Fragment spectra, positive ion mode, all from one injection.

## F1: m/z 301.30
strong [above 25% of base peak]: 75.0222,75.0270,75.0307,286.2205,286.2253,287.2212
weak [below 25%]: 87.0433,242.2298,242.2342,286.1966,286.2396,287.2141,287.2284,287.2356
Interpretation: Formula: undetermined. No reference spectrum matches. Retention time: 976 s.

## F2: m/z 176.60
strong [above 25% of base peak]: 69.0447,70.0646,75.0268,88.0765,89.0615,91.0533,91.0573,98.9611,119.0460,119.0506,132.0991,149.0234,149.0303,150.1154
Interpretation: Formula: undetermined. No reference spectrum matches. Retention time: 996 s.

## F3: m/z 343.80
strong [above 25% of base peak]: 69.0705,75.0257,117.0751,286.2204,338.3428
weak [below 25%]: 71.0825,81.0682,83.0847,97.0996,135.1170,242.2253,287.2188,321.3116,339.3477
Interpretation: Low-mass fragments fit 135.1170 C10H15+. Formula: undetermined. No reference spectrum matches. Retention time: 1021 s.

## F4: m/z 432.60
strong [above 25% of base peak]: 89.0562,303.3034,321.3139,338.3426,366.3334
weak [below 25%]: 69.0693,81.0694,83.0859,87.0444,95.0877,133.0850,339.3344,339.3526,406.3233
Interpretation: Low-mass fragments fit 87.0444 C4H7O2+, 83.0859 C6H11+. Formula: undetermined. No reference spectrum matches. Retention time: 1039 s.

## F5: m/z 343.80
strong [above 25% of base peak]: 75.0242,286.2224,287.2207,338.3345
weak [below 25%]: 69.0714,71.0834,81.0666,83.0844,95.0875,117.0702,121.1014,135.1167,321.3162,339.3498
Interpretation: Low-mass fragments fit 135.1167 C10H15+, 121.1014 C9H13+, 117.0702 C9H9+. Formula: undetermined. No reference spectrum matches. Retention time: 1060 s.

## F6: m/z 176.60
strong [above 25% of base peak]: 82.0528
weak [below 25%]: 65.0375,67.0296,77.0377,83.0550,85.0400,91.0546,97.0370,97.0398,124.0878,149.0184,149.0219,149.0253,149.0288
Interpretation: Formula: undetermined. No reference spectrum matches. Retention time: 1064 s.

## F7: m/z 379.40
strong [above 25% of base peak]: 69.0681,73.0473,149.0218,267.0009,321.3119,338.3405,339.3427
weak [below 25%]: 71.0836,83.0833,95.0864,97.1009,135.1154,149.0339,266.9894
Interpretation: Low-mass fragments fit 97.1009 C7H13+. Formula: undetermined. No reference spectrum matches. Retention time: 1066 s.

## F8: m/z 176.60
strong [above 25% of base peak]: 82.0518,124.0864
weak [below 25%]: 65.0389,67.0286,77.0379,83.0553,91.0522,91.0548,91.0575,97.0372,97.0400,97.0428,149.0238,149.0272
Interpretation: Formula: undetermined. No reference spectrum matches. Retention time: 1126 s.

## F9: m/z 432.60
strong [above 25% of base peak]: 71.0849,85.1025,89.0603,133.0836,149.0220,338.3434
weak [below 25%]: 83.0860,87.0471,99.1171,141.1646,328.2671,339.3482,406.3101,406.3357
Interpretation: Low-mass fragments fit 99.1171 C7H15+, 83.0860 C6H11+. Formula: undetermined. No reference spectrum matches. Retention time: 1145 s.

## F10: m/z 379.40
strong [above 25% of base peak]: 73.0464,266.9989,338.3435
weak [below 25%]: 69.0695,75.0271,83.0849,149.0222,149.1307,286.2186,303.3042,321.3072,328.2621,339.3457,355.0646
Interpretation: Low-mass fragments fit 69.0695 C5H9+. Formula: undetermined. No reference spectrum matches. Retention time: 1147 s.

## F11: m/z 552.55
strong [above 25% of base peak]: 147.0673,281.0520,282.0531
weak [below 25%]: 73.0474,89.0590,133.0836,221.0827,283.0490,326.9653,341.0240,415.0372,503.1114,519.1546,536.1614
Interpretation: Reads as siloxane background ion. Retention time: 1182 s.

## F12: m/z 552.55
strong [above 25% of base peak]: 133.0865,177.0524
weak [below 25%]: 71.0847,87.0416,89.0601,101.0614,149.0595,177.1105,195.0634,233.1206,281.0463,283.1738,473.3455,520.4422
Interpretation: Low-mass fragments fit 133.0865 C6H13O3+, 89.0601 C4H9O2+. Often a marker: 133.0865 (polyethylene glycol unit), 89.0601 (polyethylene glycol unit); isomers are possible. Formula: undetermined. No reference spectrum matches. Retention time: 1219 s.

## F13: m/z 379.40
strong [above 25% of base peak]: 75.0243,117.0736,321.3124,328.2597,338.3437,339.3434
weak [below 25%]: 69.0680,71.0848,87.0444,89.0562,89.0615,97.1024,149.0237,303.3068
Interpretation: Low-mass fragments fit 87.0444 C4H7O2+. Formula: undetermined. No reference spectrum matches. Retention time: 1221 s.

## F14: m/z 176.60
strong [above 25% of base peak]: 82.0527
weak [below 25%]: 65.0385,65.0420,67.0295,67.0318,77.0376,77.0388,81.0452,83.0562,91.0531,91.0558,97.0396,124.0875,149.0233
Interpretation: Formula: undetermined. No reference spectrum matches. Retention time: 1339 s.

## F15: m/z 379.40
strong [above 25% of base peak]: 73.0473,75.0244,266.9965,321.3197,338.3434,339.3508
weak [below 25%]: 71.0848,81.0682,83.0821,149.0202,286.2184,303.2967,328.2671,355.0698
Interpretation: Formula: undetermined. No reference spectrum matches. Retention time: 1368 s.

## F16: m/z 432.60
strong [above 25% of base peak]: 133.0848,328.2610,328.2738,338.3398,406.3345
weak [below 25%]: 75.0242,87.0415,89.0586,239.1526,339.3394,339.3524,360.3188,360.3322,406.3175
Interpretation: Formula: undetermined. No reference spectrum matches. Retention time: 1393 s.

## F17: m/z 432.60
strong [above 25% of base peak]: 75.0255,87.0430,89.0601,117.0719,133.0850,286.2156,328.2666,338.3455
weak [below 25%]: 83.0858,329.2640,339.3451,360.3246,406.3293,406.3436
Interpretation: Low-mass fragments fit 89.0601 C4H9O2+, 83.0858 C6H11+. Often a marker: 89.0601 (polyethylene glycol unit); isomers are possible. Formula: undetermined. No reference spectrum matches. Retention time: 1426 s.

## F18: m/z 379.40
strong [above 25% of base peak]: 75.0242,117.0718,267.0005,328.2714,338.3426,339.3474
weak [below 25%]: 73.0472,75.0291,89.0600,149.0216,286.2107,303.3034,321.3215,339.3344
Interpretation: Low-mass fragments fit 89.0600 C4H9O2+. Often a marker: 89.0600 (polyethylene glycol unit); isomers are possible. Formula: undetermined. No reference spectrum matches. Retention time: 1444 s.

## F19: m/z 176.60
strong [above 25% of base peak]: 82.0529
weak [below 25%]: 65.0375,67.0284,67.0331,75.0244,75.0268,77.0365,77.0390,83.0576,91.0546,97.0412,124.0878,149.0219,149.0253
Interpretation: Formula: undetermined. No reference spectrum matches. Retention time: 1476 s.

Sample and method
Organism listed for the study: Water
Study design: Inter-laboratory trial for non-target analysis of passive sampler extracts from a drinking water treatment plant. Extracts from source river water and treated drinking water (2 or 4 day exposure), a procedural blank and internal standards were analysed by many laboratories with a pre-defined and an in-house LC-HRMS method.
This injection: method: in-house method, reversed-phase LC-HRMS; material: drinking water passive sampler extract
Tags: Network
